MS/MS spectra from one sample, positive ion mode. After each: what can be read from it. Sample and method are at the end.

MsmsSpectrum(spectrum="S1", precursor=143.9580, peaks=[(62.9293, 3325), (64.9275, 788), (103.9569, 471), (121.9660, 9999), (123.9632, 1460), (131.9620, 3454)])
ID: Reads as inorganic or metal-containing ion. Elutes at 12.4 min.

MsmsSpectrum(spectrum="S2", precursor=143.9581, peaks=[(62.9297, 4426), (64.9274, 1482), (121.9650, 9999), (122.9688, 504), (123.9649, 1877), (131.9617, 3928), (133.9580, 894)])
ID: Reads as inorganic or metal-containing ion. Elutes at 12.7 min.

MsmsSpectrum(spectrum="S3", precursor=482.3604, peaks=[(86.0965, 879, "C5H12N+"), (104.1067, 9687, "C5H14NO+"), (105.1095, 342), (124.9991, 2362, "C2H6O4P+"), (184.0728, 9379, "C5H15NO4P+"), (185.0770, 731), (339.2886, 434, "C21H39O3+"), (464.3496, 306), (482.3614, 9999, "C24H53NO6P+ (precursor)")])
ID: Likely the lipid LPC O-16:0 (C24H52NO6P, [M+H]+). Elutes at 7.2 min.

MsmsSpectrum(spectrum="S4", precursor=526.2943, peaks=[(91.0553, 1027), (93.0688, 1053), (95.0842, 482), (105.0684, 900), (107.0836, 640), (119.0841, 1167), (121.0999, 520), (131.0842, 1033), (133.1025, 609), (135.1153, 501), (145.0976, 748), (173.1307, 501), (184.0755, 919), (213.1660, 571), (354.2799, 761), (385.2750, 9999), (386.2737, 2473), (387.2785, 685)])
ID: Ion formula C27H45NO7P+; adduct and structure open. Elutes at 6.8 min.

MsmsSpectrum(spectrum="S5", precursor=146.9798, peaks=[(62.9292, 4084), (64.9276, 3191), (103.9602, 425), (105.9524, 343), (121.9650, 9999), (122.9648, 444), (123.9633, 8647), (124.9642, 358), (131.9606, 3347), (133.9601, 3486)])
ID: Reads as inorganic or metal-containing ion. Elutes at 13.1 min.

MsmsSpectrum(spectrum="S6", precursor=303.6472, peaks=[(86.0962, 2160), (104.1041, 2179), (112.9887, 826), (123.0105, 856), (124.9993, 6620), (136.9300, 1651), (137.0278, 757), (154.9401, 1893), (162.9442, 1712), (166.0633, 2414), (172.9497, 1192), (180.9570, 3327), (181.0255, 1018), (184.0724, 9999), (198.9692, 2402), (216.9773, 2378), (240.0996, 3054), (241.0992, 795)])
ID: Low-mass fragments fit 86.0962 C5H12N+. Elutes at 6.8 min.

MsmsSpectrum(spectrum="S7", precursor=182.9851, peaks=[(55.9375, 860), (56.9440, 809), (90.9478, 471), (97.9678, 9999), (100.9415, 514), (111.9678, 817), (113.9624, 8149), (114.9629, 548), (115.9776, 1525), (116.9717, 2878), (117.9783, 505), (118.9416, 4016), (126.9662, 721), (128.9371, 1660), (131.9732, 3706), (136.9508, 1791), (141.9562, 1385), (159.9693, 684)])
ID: Reads as inorganic or metal-containing ion. Elutes at 13.4 min.

MsmsSpectrum(spectrum="S8", precursor=590.3228, peaks=[(86.0964, 519, "C5H12N+"), (104.1039, 329), (105.0694, 326), (119.0824, 382), (131.0852, 348), (145.0989, 390), (146.9807, 9999, "C2H5NaO4P+"), (164.9931, 503), (184.0700, 572), (240.0965, 644), (367.1919, 431), (385.2735, 4316, "C25H37O3+"), (386.2743, 1019), (407.2549, 3691), (408.2617, 984), (531.2495, 8197), (532.2505, 2915), (590.3255, 3029, "C30H50NNaO7P+ (precursor)")])
ID: Tentatively the lipid LPC 22:6 (C30H50NO7P, [M+Na]+). Elutes at 6.8 min.

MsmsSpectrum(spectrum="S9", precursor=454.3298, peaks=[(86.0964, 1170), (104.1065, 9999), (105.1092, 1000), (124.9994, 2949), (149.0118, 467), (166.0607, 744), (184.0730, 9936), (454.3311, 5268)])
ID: Low-mass fragments fit 104.1065 C5H14NO+, 86.0964 C5H12N+. Possible markers: 104.1065 (choline). Ranked ion formulas (unconfirmed): C22H49NO6P+ (score 0.40, explains 86%). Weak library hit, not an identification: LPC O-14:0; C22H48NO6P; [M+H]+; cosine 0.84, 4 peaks. Elutes at 6.6 min.

MsmsSpectrum(spectrum="S10", precursor=537.5372, peaks=[(203.0537, 363), (281.2942, 1442, "C18H37N2+"), (282.2795, 9999, "C18H36NO+"), (283.2827, 2169), (299.3067, 2575), (300.3076, 327), (537.5375, 451, "C34H69N2O2+ (precursor)")])
ID: Tentatively N-[2-(hexadecanoylamino)ethyl]hexadecanamide, CCCCCCCCCCCCCCCC(=O)NCCNC(=O)CCCCCCCCCCCCCCC or a related isomer (C34H68N2O2, [M+H]+). Class: Fatty Acyls. A better scan would help confirm this. Elutes at 12.0 min.
Candidates for C34H68N2O2 [M+H]+, with the chance of each: 0.58 N-[2-(hexadecanoylamino)ethyl]hexadecanamide, CCCCCCCCCCCCCCCC(=O)NCCNC(=O)CCCCCCCCCCCCCCC; 0.42 something else

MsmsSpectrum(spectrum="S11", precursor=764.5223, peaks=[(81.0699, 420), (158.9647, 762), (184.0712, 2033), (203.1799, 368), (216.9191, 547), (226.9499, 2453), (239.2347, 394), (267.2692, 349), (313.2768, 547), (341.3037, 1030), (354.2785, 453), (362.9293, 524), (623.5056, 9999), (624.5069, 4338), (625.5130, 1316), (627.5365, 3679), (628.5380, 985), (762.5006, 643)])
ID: Ion formula C43H75NO8P+; adduct and structure open. Elutes at 13.1 min.

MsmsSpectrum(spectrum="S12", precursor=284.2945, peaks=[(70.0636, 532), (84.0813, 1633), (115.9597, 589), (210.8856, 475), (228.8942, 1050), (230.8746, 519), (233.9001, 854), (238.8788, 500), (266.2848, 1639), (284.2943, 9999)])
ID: Likely formula C18H37NO ([M+H]+, ion C18H38NO+). Elutes at 9.9 min.

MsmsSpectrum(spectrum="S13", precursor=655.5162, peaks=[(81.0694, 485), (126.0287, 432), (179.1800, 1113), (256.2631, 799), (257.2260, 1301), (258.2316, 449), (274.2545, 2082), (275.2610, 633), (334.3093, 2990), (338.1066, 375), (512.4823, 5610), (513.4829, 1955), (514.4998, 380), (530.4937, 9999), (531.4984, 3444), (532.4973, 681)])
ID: Tentative composition C38H71O8+. Another ion of the same compound would help confirm this. Elutes at 9.9 min.

MsmsSpectrum(spectrum="S14", precursor=546.3553, peaks=[(104.1063, 2032, "C5H14NO+"), (124.9996, 755, "C2H6O4P+"), (146.9796, 341), (184.0727, 9999, "C5H15NO4P+"), (185.0754, 463), (339.2881, 503, "C21H39O3+"), (463.2993, 306), (485.2595, 356), (528.3439, 346), (546.3539, 1649)])
ID: Likely the lipid LPC 20:3 (C28H52NO7P, [M+H]+). Elutes at 7.1 min.

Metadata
Source given for the study: food metagenome
MS platform: maXis
Extract: ethanol
Method: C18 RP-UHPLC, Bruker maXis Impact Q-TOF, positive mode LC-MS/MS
Material: food and beverage
Dataset: Global Foodomics dataset 3500
